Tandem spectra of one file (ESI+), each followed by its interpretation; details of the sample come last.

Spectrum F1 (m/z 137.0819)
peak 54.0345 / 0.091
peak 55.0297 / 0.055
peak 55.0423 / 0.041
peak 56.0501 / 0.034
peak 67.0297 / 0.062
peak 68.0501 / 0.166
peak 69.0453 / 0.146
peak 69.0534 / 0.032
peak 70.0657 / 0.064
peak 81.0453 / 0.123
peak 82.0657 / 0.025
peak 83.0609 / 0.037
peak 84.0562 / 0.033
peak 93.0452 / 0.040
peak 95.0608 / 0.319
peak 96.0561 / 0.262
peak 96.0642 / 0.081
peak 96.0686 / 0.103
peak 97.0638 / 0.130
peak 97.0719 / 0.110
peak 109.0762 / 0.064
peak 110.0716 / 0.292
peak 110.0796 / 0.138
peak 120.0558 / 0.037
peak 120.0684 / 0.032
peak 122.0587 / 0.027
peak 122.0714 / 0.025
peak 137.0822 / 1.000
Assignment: Neutral losses: NH3 to 120.0558, HCN to 110.0716. Ranked ion formulas (unconfirmed): C6H9N4+ 0.88. Top candidate: [M+H]+ of C6H8N4. Assuming C6H9N4+: fragments: 120.0558 C6H6N3+, 110.0716 C5H8N3+, 96.0561 C4H6N3+, 95.0608 C5H7N2+, 93.0452 C5H5N2+, 84.0562 C3H6N3+, 83.0609 C4H7N2+, 82.0657 C5H8N+, 81.0453 C4H5N2+, 70.0657 C4H8N+, 69.0453 C3H5N2+, 68.0501 C4H6N+, 67.0297 C3H3N2+, 56.0501 C3H6N+, 55.0297 C2H3N2+, 54.0345 C3H4N+. Elutes at 1275 s.

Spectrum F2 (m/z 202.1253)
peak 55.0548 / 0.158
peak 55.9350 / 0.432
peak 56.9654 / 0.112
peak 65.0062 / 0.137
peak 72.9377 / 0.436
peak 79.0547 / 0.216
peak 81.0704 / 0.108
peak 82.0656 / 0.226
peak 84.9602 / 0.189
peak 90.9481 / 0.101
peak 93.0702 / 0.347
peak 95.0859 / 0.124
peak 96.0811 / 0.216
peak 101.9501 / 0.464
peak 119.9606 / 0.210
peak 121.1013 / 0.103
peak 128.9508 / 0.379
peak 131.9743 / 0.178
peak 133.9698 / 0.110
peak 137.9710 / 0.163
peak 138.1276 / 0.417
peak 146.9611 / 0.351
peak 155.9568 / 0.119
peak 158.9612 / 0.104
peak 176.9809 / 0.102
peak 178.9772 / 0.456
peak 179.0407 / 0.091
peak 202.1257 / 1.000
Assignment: Ion formula C10H20NOS+; adduct and structure open. Some main peaks are unassigned, so the spectrum may be mixed. Elutes at 1384 s.

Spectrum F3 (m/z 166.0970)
peak 55.9459 / 0.032
peak 56.9655 / 0.044
peak 60.9959 / 0.027
peak 65.9410 / 0.029
peak 83.9303 / 0.059
peak 83.9762 / 0.049
peak 84.0118 / 0.163
peak 84.9602 / 0.074
peak 86.9933 / 0.034
peak 92.9864 / 0.036
peak 100.0248 / 0.060
peak 101.0254 / 0.040
peak 101.9916 / 0.036
peak 102.0223 / 1.000
peak 102.9118 / 0.030
peak 105.0036 / 0.029
peak 112.9670 / 0.046
peak 115.9643 / 0.044
peak 116.9721 / 0.057
peak 120.0327 / 0.379 C6H4N2O+•
peak 120.0811 / 0.026
peak 124.0870 / 0.032
peak 125.0381 / 0.304
peak 128.0193 / 0.090
peak 138.0431 / 0.039
peak 140.9617 / 0.030
peak 142.9669 / 0.117
peak 143.0484 / 0.133
Assignment: Ion C8H12N3O+, likely [M+H]+ of C8H11N3O; structure open. A better scan would help confirm this. Estimated probability 0.88. Elutes at 1317 s.

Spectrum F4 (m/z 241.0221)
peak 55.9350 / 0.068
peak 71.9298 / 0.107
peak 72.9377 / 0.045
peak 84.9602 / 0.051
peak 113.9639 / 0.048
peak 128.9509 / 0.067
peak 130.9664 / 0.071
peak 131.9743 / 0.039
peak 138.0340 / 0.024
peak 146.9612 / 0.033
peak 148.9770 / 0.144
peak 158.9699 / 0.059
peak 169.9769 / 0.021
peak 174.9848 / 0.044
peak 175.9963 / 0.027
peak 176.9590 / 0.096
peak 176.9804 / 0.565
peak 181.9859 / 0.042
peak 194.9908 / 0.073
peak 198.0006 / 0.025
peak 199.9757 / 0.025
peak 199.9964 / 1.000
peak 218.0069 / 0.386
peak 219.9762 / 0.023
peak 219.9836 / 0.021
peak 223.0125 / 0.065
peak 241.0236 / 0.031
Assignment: Likely inorganic or metal-containing ion. Estimated probability 0.65. Elutes at 1348 s.

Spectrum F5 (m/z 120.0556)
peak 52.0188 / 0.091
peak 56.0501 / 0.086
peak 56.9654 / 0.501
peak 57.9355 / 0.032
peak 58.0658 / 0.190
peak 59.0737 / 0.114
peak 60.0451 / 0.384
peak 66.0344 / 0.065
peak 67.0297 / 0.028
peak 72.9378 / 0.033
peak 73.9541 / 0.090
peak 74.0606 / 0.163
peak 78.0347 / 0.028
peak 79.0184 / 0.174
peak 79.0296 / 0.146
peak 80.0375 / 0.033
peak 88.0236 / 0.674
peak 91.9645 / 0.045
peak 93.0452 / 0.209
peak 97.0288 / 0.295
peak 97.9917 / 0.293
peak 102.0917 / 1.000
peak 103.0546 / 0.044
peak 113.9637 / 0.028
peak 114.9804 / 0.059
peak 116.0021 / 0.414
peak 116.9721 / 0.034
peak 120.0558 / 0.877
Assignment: Ion formula C6H6N3+; adduct and structure open. A better scan would help confirm this. Some main peaks are unassigned, so the spectrum may be mixed. Elutes at 1315 s.

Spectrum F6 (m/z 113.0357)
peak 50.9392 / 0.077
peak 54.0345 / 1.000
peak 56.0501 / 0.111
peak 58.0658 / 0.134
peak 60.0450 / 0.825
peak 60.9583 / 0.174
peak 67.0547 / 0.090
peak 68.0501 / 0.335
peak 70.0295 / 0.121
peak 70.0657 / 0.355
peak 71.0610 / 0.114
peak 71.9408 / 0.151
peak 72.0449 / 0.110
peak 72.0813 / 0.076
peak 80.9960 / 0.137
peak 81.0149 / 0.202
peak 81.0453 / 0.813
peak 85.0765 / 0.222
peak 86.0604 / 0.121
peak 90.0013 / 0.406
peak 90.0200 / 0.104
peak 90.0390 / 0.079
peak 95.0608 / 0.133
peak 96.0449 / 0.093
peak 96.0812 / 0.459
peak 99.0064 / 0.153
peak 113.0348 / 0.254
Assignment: Tentative composition C4H5N2O2+. Elutes at 1328 s.

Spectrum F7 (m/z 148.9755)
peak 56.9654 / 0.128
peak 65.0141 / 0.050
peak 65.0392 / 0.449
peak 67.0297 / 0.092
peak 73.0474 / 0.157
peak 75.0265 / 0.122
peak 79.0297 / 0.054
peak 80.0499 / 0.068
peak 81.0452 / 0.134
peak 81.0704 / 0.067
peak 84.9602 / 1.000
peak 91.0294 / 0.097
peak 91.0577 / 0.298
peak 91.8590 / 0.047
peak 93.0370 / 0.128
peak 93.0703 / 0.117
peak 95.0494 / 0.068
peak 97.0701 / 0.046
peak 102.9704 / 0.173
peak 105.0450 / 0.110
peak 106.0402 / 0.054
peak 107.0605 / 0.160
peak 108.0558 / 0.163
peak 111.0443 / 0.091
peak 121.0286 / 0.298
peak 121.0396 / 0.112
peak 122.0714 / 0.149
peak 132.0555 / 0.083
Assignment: Neutral losses: CH2O2 to 102.9704, CH2O2 + H2O to 84.9602. Elutes at 1495 s.

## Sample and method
Organism: Arabidopsis thaliana
Instrument: Q Exactive
Sample: treatment: wounding; genotype: sulfotransferase 2a mutant; time: 0 h after wounding; material: leaves; extract: methanol-water (1:1); method: C18 reverse phase, positive ESI, Q Exactive; setting: far-red enriched light
Project: Athaliana WT mutant 0-6h positive mode
MassIVE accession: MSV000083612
